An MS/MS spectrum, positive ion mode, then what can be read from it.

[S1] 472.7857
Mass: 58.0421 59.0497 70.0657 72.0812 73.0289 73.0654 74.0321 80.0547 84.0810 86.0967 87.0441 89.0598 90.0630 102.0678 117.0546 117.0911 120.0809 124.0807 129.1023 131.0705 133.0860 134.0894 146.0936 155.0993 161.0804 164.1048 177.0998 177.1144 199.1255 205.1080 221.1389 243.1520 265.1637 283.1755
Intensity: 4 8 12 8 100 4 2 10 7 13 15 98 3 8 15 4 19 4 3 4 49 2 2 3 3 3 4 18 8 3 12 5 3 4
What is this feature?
By mass alone: 120.0809 C8H10N+, 117.0546 C5H9O3+, 89.0598 C4H9O2+, 87.0441 C4H7O2+, 86.0967 C5H12N+, 84.0810 C5H10N+, 73.0289 C3H5O2+, 72.0812 C4H10N+, 70.0657 C4H8N+, 59.0497 C3H7O+. Often a marker: 120.0809 (phenylalanine immonium), 89.0598 (polyethylene glycol unit); isomers are possible. No formula scored well. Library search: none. The spectrum may be mixed. Eluted at 9.2 min. Collision energy 30.

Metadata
MS platform: Thermo Scientific Q Exactive Plus
MassIVE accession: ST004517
